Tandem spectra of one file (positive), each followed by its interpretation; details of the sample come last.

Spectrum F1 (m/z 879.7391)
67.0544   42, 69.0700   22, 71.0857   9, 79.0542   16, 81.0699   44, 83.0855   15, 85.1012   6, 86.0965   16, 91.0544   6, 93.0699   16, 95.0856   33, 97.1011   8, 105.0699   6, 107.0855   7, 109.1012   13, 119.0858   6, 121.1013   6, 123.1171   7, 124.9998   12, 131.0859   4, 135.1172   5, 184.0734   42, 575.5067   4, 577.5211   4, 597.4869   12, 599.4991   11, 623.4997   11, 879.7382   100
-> By mass alone: 135.1172 C10H15+, 131.0859 C10H11+, 123.1171 C9H15+, 121.1013 C9H13+, 119.0858 C9H11+, 109.1012 C8H13+, 107.0855 C8H11+, 105.0699 C8H9+, 97.1011 C7H13+, 95.0856 C7H11+, 93.0699 C7H9+, 91.0544 C7H7+, 86.0965 C5H12N+, 85.1012 C6H13+, 83.0855 C6H11+, 81.0699 C6H9+, 79.0542 C6H7+, 71.0857 C5H11+, 69.0700 C5H9+, 67.0544 C5H7+. No confident formula. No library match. RT = 4.9 min

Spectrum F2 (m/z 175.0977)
54.0342   23 = C3H4N+ loss of C6H7N3, 56.0497   17 = C3H6N+ loss of C6H5N3, 68.0496   27 = C4H6N+ loss of C5H5N3, 70.0652   11 = C4H8N+ loss of C5H3N3, 80.0494   9 = C5H6N+ loss of C4H5N3, 81.0448   16 = C4H5N2+ loss of C5H6N2, 83.0603   16 = C4H7N2+ loss of C5H4N2, 93.0450   13 = C5H5N2+ loss of C4H6N2, 94.0652   16 = C6H8N+ loss of C3H3N3, 95.0603   62 = C5H7N2+ loss of C4H4N2, 96.0683   14, 97.0759   23 = C5H9N2+ loss of C4H2N2, 107.0605   18 = C6H7N2+ loss of C3H4N2, 108.0556   12 = C5H6N3+ loss of C4H5N, 109.0760   43 = C6H9N2+ loss of C3H2N2, 110.0838   10, 111.0919   12, 119.0604   20 = C7H7N2+ loss of C2H4N2, 120.0556   12 = C6H6N3+ loss of C3H5N, 122.0713   58 = C6H8N3+ loss of C3H3N, 134.0711   36 = C7H8N3+ loss of C2H3N, 135.0663   24 = C6H7N4+ loss of C3H4, 135.0915   17 = C8H11N2+ loss of CN2, 136.0507   11, 136.0870   100 = C7H10N3+ loss of C2HN, 137.0948   47, 150.1024   30, 160.0871   27
-> Ion formula C9H11N4+; adduct and structure open. A better scan would help confirm this. RT = 5.5 min

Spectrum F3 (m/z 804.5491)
56.0498   6 = C3H6N+, 57.0702   16 = C4H9+, 60.0810   4 = C3H10N+, 67.0544   21 = C5H7+, 71.0730   19, 71.0854   10 = C5H11+, 79.0542   13 = C6H7+, 81.0699   17 = C6H9+, 83.0854   4, 85.1012   6 = C6H13+, 86.0964   100 = C5H12N+, 91.0542   21 = C7H7+, 93.0697   9 = C7H9+, 95.0855   16 = C7H11+, 98.9843   5, 105.0699   7 = C8H9+, 107.0856   4, 109.1016   6 = C8H13+, 117.0702   3, 119.0858   6 = C9H11+, 124.9998   19, 131.0855   3, 146.9817   59 = C2H5NaO4P+, 184.0734   67, 385.2728   4, 621.4839   50, 745.4769   15 = C41H71NaO8P+ loss of C3H9N, 804.5530   12 = C44H80NNaO8P+ precursor
-> C44H80NNaO8P+; most likely C44H80NO8P as [M+Na]+. No structure assigned. RT = 5.6 min

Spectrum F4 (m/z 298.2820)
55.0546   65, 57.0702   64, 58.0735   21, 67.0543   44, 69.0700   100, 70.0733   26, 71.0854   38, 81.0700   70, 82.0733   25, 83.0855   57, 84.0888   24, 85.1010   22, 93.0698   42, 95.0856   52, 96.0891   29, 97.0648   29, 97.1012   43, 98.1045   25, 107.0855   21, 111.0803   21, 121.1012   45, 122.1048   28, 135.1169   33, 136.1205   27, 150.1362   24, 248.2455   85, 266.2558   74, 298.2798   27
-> Tentatively the lipid FA 18:1 methyl ester (C19H36O2, [M+H]+). What was isolated is the M+1 isotope of that ion. RT = 5.8 min

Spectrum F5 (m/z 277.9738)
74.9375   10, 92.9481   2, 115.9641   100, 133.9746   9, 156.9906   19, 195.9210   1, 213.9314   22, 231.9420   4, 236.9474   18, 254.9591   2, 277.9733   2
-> Reads as inorganic or metal-containing ion. RT = 5.8 min

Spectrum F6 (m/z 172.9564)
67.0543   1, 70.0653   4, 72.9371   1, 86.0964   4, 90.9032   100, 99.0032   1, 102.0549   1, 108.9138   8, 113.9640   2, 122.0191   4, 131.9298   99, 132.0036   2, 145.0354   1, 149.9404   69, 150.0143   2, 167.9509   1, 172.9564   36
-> Reads as inorganic or metal-containing ion. RT = 6.0 min

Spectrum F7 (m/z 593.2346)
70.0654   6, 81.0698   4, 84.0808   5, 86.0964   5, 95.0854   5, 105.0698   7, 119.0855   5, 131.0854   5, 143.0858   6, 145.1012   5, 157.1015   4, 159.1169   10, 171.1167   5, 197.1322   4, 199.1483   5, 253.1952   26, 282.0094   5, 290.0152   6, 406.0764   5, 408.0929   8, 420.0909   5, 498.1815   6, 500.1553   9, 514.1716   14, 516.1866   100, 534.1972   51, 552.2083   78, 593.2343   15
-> By mass alone: 159.1169 C12H15+, 145.1012 C11H13+, 143.0858 C11H11+, 119.0855 C9H11+, 105.0698 C8H9+, 70.0654 C4H8N+. Ranked ion formulas (unconfirmed): C28H37N2O12+, score 0.18. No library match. RT = 6.0 min

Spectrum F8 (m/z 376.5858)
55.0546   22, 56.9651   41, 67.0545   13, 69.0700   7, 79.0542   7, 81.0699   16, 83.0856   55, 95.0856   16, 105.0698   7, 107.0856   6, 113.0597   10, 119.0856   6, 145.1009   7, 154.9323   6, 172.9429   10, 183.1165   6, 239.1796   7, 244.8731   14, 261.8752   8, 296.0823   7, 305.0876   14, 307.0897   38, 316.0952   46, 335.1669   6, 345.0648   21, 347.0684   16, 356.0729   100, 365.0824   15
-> By mass alone: 145.1009 C11H13+, 119.0856 C9H11+, 113.0597 C6H9O2+, 107.0856 C8H11+, 105.0698 C8H9+, 95.0856 C7H11+, 83.0856 C6H11+, 81.0699 C6H9+, 79.0542 C6H7+, 69.0700 C5H9+, 67.0545 C5H7+, 55.0546 C4H7+. No confident formula. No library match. RT = 6.0 min

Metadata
Source: Mus musculus
MS platform: Q Exactive
Study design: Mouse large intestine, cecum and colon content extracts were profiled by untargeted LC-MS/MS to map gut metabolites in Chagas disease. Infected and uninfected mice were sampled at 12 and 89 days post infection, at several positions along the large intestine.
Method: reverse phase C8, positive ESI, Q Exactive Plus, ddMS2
Time: 89 days post infection
Material: large intestine tissue
Setting: 7.5 cm from anus
Treatment: uninfected control
Health: healthy
Data set: Mice GIMap Large-Intestine Positive
